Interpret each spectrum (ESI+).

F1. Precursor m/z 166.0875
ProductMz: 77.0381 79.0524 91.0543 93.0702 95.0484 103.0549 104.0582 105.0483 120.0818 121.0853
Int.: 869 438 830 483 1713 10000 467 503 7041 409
Tentatively Phenylalanine, NC(Cc1ccccc1)C(=O)O (C9H11NO2, [M+H]+). Estimated probability 0.67. It comes off at 0.6 min.
Fragment ions: 120.0818 C8H10N+ loss of CH2O2; 103.0549 C8H7+ loss of CH5NO2; 95.0484 C6H7O+ loss of C3H5NO; 93.0702 C7H9+ loss of C2H3NO2; 91.0543 C7H7+ loss of C2H5NO2; 79.0524 C6H7+ loss of C3H5NO2; 77.0381 C6H5+ loss of C3H7NO2
Possible structures for C9H11NO2 [M+H]+ (probability): Phenylalanine, NC(Cc1ccccc1)C(=O)O, p=67%; none of these, p=33%

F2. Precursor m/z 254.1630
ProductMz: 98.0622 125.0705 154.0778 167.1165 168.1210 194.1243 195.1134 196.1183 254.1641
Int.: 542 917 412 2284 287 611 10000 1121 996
Likely formula C11H19N5O2 ([M+H]+, ion C11H20N5O2+). This scan alone may not settle the call. Estimated probability 0.79. It comes off at 0.6 min.
Fragment ions: 254.1641 C11H20N5O2+ precursor; 195.1134 C10H15N2O2+ loss of CH5N3; 125.0705 C6H9N2O+
Possible structures for C11H19N5O2 [M+H]+ (probability): Verpacamide A, NC(N)=NCCCC1NC(=O)C2CCCN2C1=O, p=34%; none of these, p=66%

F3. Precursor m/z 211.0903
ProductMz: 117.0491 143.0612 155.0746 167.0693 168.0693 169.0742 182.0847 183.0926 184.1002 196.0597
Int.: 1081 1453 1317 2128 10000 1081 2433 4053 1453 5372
[M+H]+ of C13H10N2O, probably Pyocyanin, C[n+]1c2ccccc2nc2c([O-])cccc21. Likely class: Diazanaphthalenes. Estimated probability 0.86. It comes off at 0.7 min.
Fragment ions: 183.0926 C12H11N2+ loss of CO; 143.0612 C9H7N2+ loss of C4H4O
Possible structures for C13H10N2O [M+H]+ (probability): Pyocyanin, C[n+]1c2ccccc2nc2c([O-])cccc21, p=86%; none of these, p=14%

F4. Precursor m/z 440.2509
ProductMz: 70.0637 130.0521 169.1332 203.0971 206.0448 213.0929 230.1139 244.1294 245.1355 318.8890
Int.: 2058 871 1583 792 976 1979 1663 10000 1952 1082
Likely formula C20H33N5O6 ([M+H]+, ion C20H34N5O6+). This scan alone may not settle the call. Estimated probability 0.87. It comes off at 1.1 min.
Fragment ions: 244.1294 C10H18N3O4+; 230.1139 C9H16N3O4+; 213.0929 C14H13O2+; 169.1332 C9H17N2O+; 70.0637 C4H8N+
Possible structures for C20H33N5O6 [M+H]+ (probability): CC(C)C(NC(=O)C1CCCN1)C(=O)N1CCCC1C(=O)NC(CCC(N)=O)C(=O)O (in silico), p=19%; none of these, p=81%

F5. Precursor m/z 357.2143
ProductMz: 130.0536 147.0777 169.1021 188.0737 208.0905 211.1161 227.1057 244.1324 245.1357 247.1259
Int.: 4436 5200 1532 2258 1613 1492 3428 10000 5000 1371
Likely formula C16H28N4O5 ([M+H]+, ion C16H29N4O5+). This scan alone may not settle the call. Estimated probability 0.86. It comes off at 1.6 min.
Fragment ions: 247.1259 C10H19N2O5+; 244.1324 C15H18NO2+; 208.0905 C6H14N3O5+; 169.1021 C13H13+; 147.0777 C5H11N2O3+
Possible structures for C16H28N4O5 [M+H]+ (probability): Ile-Pro-Gln, CCC(C)C(N)C(=O)N1CCCC1C(=O)NC(CCC(N)=O)C(=O)O, p=10%; Leu-Pro-Gln, CC(C)CC(N)C(=O)N1CCCC1C(=O)NC(CCC(N)=O)C(=O)O, p=7%; none of these, p=83%

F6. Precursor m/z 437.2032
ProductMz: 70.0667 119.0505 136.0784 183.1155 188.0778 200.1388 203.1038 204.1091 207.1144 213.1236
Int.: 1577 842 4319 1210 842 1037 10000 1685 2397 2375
Likely formula C20H28N4O7 ([M+H]+, ion C20H29N4O7+). Likely class: Polypeptides. This scan alone may not settle the call. Estimated probability 0.84. It comes off at 1.7 min.
Fragment ions: 213.1236 C10H17N2O3+; 203.1038 C8H15N2O4+; 200.1388 C9H18N3O2+; 183.1155 C14H15+; 119.0505 C8H7O+; 70.0667 C4H8N+
Possible structures for C20H28N4O7 [M+H]+ (probability): CC(NC(=O)C(N)Cc1ccc(O)cc1)C(=O)N1CCCC1C(=O)NC(CO)C(=O)O (in silico), p=8%; CC(N)C(=O)NC(Cc1ccc(O)cc1)C(=O)N1CCCC1C(=O)NC(CO)C(=O)O (in silico), p=5%; none of these, p=87%

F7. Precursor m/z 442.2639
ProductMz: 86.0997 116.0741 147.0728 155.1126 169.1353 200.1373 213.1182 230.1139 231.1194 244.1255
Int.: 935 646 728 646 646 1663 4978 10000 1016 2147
Likely formula C20H35N5O6 ([M+H]+, ion C20H36N5O6+). This scan alone may not settle the call. Estimated probability 0.73. It comes off at 1.7 min.
Fragment ions: 244.1255 C5H18N5O6+; 230.1139 C9H16N3O4+; 213.1182 C5H17N4O5+; 200.1373 C9H18N3O2+; 169.1353 C9H17N2O+

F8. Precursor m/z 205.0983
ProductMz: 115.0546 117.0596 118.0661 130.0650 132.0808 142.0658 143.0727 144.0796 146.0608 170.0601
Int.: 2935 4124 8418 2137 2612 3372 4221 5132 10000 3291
[M+H]+ of C11H12N2O2, probably Tryptophan, NC(Cc1c[nH]c2ccccc12)C(=O)O. Likely class: Indoles and derivatives. Estimated probability 0.71. It comes off at 1.7 min.
Fragment ions: 170.0601 C11H8NO+ loss of H2O + NH3; 146.0608 C9H8NO+ loss of C2H5NO; 144.0796 C10H10N+ loss of CH3NO2; 142.0658 C10H8N+ loss of CH5NO2; 132.0808 C9H10N+ (*Cc1c[nH]c2ccccc12); 130.0650 C9H8N+ indolylmethyl (quinolinium); 118.0661 C8H8N+ (*c1c[nH]c2ccccc12); 115.0546 C9H7+ loss of C2H6N2O2
Possible structures for C11H12N2O2 [M+H]+ (probability): Tryptophan, NC(Cc1c[nH]c2ccccc12)C(=O)O, p=71%; none of these, p=29%

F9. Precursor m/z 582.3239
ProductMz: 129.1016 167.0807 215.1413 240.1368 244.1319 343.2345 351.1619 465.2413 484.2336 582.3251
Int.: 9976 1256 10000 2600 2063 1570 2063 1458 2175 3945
Likely formula C26H43N7O8 ([M+H]+, ion C26H44N7O8+). This scan alone may not settle the call. Estimated probability 0.85. It comes off at 1.8 min.
Fragment ions: 582.3251 C26H44N7O8+ precursor; 484.2336 C23H30N7O5+ loss of C3H14O3; 465.2413 C21H33N6O6+; 351.1619 C11H23N6O7+; 167.0807 C8H11N2O2+; 129.1016 C6H13N2O+

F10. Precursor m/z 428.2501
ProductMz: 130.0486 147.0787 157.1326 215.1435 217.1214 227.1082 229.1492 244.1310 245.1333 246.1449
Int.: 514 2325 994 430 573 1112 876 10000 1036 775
Likely formula C19H33N5O6 ([M+H]+, ion C19H34N5O6+). Likely class: Polypeptides. This scan alone may not settle the call. Estimated probability 0.83. It comes off at 1.9 min.
Fragment ions: 246.1449 C10H20N3O4+; 244.1310 C10H18N3O4+; 227.1082 C15H15O2+; 217.1214 C14H17O2+; 215.1435 C15H19O+; 157.1326 C8H17N2O+
Possible structures for C19H33N5O6 [M+H]+ (probability): CCC(C)C(NC(=O)C(C)N)C(=O)N1CCCC1C(=O)NC(CCC(N)=O)C(=O)O (in silico), p=11%; CC(C)CC(NC(=O)C(C)N)C(=O)N1CCCC1C(=O)NC(CCC(N)=O)C(=O)O (in silico), p=7%; none of these, p=82%

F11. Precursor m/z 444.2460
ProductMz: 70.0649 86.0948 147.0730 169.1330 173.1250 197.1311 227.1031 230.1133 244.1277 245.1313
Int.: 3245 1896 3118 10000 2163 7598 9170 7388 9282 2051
Likely formula C19H33N5O7 ([M+H]+, ion C19H34N5O7+). Estimated probability 0.88. It comes off at 1.9 min.
Fragment ions: 230.1133 C9H16N3O4+; 227.1031 C10H15N2O4+; 197.1311 C15H17+; 169.1330 C9H17N2O+; 86.0948 C5H12N+; 70.0649 C4H8N+

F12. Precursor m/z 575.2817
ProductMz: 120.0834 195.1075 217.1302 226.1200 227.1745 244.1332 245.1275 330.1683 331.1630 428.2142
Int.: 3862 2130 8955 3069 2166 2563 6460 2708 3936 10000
[M+H]+ of C27H38N6O8; probably NC(=O)CCC(NC(=O)C1CCCN1C(=O)C1CCCN1C(=O)C(N)Cc1ccccc1)C(=O)NC(CO)C(=O)O or a near isomer. This scan alone may not settle the call. Estimated probability 0.70. It comes off at 2.0 min.
Fragment ions: 245.1275 C14H17N2O2+; 244.1332 C15H18NO2+; 227.1745 C12H23N2O2+; 217.1302 C8H17N4O3+; 195.1075 C5H15N4O4+
Possible structures for C27H38N6O8 [M+H]+ (probability): NC(=O)CCC(NC(=O)C1CCCN1C(=O)C1CCCN1C(=O)C(N)Cc1ccccc1)C(=O)NC(CO)C(=O)O, p=70%; none of these, p=30%

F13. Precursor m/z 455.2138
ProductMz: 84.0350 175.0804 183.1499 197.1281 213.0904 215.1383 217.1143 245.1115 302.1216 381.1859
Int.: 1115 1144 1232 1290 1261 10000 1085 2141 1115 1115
Likely formula C20H30N4O8 ([M+H]+, ion C20H31N4O8+). This scan alone may not settle the call. Estimated probability 0.85. It comes off at 2.0 min.
Fragment ions: 302.1216 C13H20NO7+; 215.1383 C10H19N2O3+; 213.0904 C14H13O2+; 197.1281 C10H17N2O2+; 183.1499 C10H19N2O+
Possible structures for C20H30N4O8 [M+H]+ (probability): CC(C)C(NC(=O)C1CCCN1C(=O)C(CCC(=O)O)NC(=O)C1CCC(=O)N1)C(=O)O (in silico), p=13%; none of these, p=87%

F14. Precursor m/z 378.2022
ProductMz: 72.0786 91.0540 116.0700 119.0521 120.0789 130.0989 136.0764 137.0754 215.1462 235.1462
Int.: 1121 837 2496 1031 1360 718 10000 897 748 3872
Ion formula probably C19H28N3O5+. Estimated probability 0.50. It comes off at 2.0 min.
Fragment ions: 136.0764 C8H10NO+; 120.0789 C8H10N+; 116.0700 C5H10NO2+; 91.0540 C7H7+
Possible structures for C19H27N3O5 [M+H]+ (probability): Tyr-Val-Pro, CC(C)C(NC(=O)C(N)Cc1ccc(O)cc1)C(=O)N1CCCC1C(=O)O, p=22%; Val-Tyr-Pro, CC(C)C(N)C(=O)NC(Cc1ccc(O)cc1)C(=O)N1CCCC1C(=O)O, p=13%; none of these, p=65%

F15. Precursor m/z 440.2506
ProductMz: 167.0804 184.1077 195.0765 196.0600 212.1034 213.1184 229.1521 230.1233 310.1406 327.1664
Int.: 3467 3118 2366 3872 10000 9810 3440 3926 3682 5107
Likely formula C20H33N5O6 ([M+H]+, ion C20H34N5O6+). This scan alone may not settle the call. Estimated probability 0.90. It comes off at 2.1 min.
Fragment ions: 230.1233 C8H16N5O3+; 229.1521 C11H21N2O3+; 213.1184 C5H17N4O5+; 212.1034 C9H14N3O3+; 195.0765 C9H11N2O3+; 184.1077 C8H14N3O2+; 167.0804 C8H11N2O2+
Possible structures for C20H33N5O6 [M+H]+ (probability): CCC(C)C(N)C(=O)N1CCCC1C(=O)NC(CC(N)=O)C(=O)N1CCCC1C(=O)O (in silico), p=5%; CC(C)CC(N)C(=O)N1CCCC1C(=O)NC(CC(N)=O)C(=O)N1CCCC1C(=O)O (in silico), p=5%; none of these, p=90%

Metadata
Organism: Pseudomonas aeruginosa
Instrument: microTOF LC
Study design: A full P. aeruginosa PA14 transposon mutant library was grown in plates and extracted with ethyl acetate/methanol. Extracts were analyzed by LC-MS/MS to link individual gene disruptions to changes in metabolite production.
Extract: ethyl acetate/methanol
Genotype: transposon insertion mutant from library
Strain: PA14
Title: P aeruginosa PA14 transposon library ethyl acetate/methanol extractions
Tags: proteomics
Accession: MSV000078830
